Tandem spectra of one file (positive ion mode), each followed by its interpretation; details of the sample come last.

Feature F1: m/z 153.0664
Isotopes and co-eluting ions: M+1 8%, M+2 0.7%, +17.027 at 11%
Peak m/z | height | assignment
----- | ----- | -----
153.066 | 100 | C7H9N2O2+ (precursor)
108.045 | 57 | C6H6NO+ (CH3NO lost)
110.061 | 25 | C6H8NO+ (HNCO lost)
130.065 | 19 | 
139.002 | 18 | 
136.040 | 17 | C7H6NO2+ (NH3 lost)
102.045 | 10 | 
120.094 | 6 | 
133.018 | 6 | 
142.017 | 5 | 
136.077 | 5 | 
104.058 | 4 | 
110.892 | 4 | 
122.025 | 4 | C6H4NO2+ (CH5N lost)
121.077 | 4 | 
110.072 | 3 | 
135.059 | 3 | 
140.854 | 3 | 
107.981 | 3 | 
120.046 | 3 | 
140.007 | 3 | 
Assignment: Ion C7H9N2O2+, likely [M+H]+ of C7H8N2O2; structure open. (p = 0.87). Observed at 1.5 min. Collision energy 15.
Structure candidates for C7H8N2O2 [M+H]+, most likely first: N1-Methyl-2-pyridone-5-carboxamide, Cn1cc(C(N)=O)ccc1=O (16%); 5,6,7,7a-tetrahydro-1H-pyrrolo[2,3-b]pyridine-2,3-dione, O=C1NC2NCCC=C2C1=O (4%); not listed (80%)

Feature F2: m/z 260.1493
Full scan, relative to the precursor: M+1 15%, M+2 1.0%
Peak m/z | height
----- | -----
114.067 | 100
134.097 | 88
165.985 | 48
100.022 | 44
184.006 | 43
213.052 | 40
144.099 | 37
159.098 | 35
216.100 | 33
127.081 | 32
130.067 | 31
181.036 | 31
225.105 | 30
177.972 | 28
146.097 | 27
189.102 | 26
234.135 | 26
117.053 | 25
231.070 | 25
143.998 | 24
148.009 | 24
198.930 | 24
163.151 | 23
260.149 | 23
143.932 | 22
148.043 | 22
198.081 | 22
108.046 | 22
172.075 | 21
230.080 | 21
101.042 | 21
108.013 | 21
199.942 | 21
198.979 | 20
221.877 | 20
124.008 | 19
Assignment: By mass alone: 134.097 C9H12N+. No confident formula. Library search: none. Observed at 1.6 min. Collision energy 15.

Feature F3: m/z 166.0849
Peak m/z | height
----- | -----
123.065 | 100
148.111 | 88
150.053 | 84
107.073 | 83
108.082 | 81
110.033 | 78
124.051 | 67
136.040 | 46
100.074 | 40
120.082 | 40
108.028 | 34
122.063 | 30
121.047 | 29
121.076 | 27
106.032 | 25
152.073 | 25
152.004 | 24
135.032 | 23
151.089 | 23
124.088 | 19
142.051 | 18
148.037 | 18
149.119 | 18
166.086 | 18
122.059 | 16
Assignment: Ion formula C9H12NO2+; adduct and structure open. A better scan would help confirm this. Much of the strong signal is not assigned to this ion. The spectrum may be mixed. Observed at 1.4 min. Collision energy 15.

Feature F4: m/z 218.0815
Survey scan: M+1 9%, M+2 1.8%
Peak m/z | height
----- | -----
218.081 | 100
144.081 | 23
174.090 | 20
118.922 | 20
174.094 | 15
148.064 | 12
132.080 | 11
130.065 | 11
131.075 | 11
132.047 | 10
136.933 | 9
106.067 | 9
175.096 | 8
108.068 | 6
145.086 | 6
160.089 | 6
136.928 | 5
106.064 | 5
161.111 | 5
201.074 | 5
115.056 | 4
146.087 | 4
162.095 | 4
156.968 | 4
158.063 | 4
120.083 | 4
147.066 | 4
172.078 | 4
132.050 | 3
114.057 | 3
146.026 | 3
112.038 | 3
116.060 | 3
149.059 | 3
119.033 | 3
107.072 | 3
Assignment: Ion formula C12H12NO3+; adduct and structure open. A better scan would help confirm this. Observed at 1.3 min. Collision energy 15.

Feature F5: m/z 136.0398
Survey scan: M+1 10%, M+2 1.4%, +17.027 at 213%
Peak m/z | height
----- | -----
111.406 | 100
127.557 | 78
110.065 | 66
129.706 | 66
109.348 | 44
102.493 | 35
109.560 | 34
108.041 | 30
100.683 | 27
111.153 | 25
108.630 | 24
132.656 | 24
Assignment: Ion formula probably C7H6NO2+. This ion alone may not settle the call. Much of the strong signal is not assigned to this ion. Observed at 1.3 min. Collision energy 15.

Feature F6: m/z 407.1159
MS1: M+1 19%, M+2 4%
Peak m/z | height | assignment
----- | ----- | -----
231.083 | 100 | C8H16NaO6+
407.115 | 37 | C14H24NaO12+ (precursor)
194.045 | 15 | 
233.090 | 12 | 
230.100 | 12 | 
232.087 | 11 | 
149.029 | 10 | 
167.010 | 10 | 
134.059 | 9 | 
187.038 | 9 | 
358.017 | 9 | 
348.963 | 9 | 
218.910 | 8 | 
233.963 | 8 | 
256.023 | 7 | 
175.007 | 7 | 
203.068 | 7 | 
252.053 | 6 | 
188.069 | 6 | 
246.930 | 6 | 
136.064 | 6 | 
156.978 | 6 | 
184.045 | 6 | 
188.003 | 5 | 
251.890 | 5 | 
218.961 | 5 | C2H3O12+
312.864 | 5 | 
179.989 | 5 | 
126.970 | 5 | 
176.003 | 5 | 
205.002 | 5 | 
210.885 | 5 | 
246.093 | 5 | 
178.027 | 5 | 
304.795 | 5 | 
111.946 | 4 | 
Assignment: Ion formula probably C14H24NaO12+. A better scan would help confirm this. (p = 0.69). Observed at 1.6 min. Collision energy 15.

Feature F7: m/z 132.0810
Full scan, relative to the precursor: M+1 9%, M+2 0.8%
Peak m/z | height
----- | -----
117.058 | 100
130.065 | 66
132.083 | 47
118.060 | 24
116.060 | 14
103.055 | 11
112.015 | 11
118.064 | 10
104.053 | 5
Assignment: Ion formula C9H10N+; adduct and structure open. Observed at 1.4 min. Collision energy 15.

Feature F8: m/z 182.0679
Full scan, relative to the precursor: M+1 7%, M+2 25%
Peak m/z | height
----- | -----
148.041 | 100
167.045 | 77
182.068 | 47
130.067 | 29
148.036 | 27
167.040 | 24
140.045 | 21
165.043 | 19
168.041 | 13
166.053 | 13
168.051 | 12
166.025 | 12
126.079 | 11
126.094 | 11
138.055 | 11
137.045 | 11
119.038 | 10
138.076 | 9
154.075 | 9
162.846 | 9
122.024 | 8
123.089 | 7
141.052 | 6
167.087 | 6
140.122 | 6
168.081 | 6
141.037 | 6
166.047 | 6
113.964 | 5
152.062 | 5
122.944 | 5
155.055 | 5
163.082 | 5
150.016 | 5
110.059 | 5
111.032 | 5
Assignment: Ion formula C6H8N5O2+; adduct and structure open. A better scan would help confirm this. Much of the strong signal is not assigned to this ion. Observed at 1.5 min. Collision energy 15.

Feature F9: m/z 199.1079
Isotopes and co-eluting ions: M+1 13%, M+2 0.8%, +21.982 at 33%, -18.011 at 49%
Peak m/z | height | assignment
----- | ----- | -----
135.091 | 100 | C8H11N2+ (CH2O2 + H2O lost)
133.076 | 74 | C8H9N2+ (CH6O3 lost)
121.076 | 68 | C7H9N2+ (C2H6O3 lost)
125.022 | 49 | C6H5O3+ (C3H10N2 lost)
163.086 | 31 | C9H11N2O+ (2 H2O lost)
130.067 | 31 | 
105.056 | 23 | 
156.071 | 18 | 
121.080 | 18 | 
136.096 | 14 | 
157.075 | 14 | 
181.100 | 14 | 
125.027 | 14 | 
135.957 | 13 | 
137.073 | 12 | 
109.073 | 12 | 
139.004 | 12 | 
163.995 | 11 | 
111.080 | 10 | C7H11O+ (C2H4N2O2 lost)
199.105 | 10 | 
163.095 | 10 | 
139.074 | 10 | 
137.079 | 9 | 
102.949 | 9 | 
130.085 | 9 | 
122.088 | 9 | 
122.061 | 8 | C7H8NO+ (C2H7NO2 lost)
133.997 | 8 | 
155.126 | 8 | 
104.046 | 7 | 
176.936 | 7 | 
122.076 | 7 | 
154.121 | 7 | 
188.909 | 6 | 
Assignment: Ion formula probably C9H15N2O3+. (p = 0.90). Observed at 1.4 min. Collision energy 15.

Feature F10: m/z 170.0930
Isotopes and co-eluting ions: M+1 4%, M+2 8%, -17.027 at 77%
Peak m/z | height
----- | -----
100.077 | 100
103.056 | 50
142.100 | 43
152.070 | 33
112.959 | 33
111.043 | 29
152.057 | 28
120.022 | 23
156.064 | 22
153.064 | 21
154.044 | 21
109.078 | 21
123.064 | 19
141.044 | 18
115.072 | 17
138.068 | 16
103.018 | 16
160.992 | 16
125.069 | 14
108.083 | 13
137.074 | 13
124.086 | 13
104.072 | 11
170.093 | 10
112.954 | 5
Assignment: Ion formula C7H12N3O2+; adduct and structure open. A better scan would help confirm this. Much of the strong signal is not assigned to this ion. Observed at 1.3 min. Collision energy 15.

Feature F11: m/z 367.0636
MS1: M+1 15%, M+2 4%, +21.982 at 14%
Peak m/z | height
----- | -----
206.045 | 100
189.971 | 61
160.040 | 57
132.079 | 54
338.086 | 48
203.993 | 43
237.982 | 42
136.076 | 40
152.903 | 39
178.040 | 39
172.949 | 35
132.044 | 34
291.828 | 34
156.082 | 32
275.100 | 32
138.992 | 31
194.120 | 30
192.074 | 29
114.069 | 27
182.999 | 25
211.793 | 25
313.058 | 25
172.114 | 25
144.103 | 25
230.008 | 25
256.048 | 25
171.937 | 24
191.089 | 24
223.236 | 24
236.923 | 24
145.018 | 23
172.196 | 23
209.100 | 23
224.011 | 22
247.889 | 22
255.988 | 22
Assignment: By mass alone: 156.082 C11H10N+, 144.103 C7H14NO2+. No confident formula. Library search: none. Observed at 1.2 min. Collision energy 15.

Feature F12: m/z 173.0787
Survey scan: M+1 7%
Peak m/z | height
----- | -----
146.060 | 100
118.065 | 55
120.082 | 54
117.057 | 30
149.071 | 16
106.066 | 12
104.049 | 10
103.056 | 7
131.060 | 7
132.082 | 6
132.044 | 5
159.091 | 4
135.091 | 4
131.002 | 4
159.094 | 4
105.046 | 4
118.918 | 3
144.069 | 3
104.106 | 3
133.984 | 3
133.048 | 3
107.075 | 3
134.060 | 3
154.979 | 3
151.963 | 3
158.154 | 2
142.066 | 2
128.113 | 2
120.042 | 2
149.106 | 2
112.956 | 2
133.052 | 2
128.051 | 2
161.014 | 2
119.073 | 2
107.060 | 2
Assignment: By mass alone: 106.066 C7H8N+, 104.049 C7H6N+. No confident formula. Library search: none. Observed at 1.5 min. Collision energy 15.

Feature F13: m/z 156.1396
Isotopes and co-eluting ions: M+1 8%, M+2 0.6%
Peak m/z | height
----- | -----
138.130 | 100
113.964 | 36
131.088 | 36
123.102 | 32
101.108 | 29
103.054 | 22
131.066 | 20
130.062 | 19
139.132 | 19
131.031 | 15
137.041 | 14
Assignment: Ion formula probably C9H18NO+. A better scan would help confirm this. Much of the strong signal is not assigned to this ion. Observed at 1.3 min. Collision energy 15.

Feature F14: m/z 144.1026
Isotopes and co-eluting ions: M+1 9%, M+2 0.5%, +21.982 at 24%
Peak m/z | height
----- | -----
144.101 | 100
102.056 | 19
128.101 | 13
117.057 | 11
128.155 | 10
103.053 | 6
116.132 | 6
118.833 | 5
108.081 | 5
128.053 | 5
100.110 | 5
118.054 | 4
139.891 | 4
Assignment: Ion formula C7H14NO2+; adduct and structure open. A better scan would help confirm this. Observed at 1.3 min. Collision energy 15.

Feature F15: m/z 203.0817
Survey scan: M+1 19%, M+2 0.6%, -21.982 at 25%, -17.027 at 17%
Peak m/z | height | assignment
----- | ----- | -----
130.066 | 100 | C9H8N+ (C2H3NO2 lost)
157.076 | 20 | C10H9N2+ (CH2O2 lost)
158.080 | 9 | 
131.070 | 8 | 
131.063 | 5 | 
109.055 | 4 | 
203.084 | 4 | C11H11N2O2+ (precursor)
159.092 | 2 | 
143.063 | 2 | 
125.074 | 2 | 
107.051 | 2 | 
127.039 | 2 | 
128.050 | 2 | 
124.991 | 2 | 
107.073 | 2 | 
103.055 | 2 | 
130.154 | 2 | 
132.044 | 1 | 
173.075 | 1 | 
150.058 | 1 | 
131.076 | 1 | 
144.105 | 1 | 
124.995 | 1 | 
143.058 | 1 | 
157.053 | 1 | 
120.955 | 1 | 
163.123 | 1 | 
132.906 | 1 | 
114.960 | 1 | 
133.054 | 1 | 
142.066 | 1 | 
117.059 | 1 | 
129.060 | 1 | 
Assignment: Ion C11H11N2O2+, likely [M+H]+ of C11H10N2O2; structure open. A better scan would help confirm this. (p = 0.83). Observed at 1.5 min. Collision energy 15.

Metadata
Instrument: Waters SYNAPT G2-S
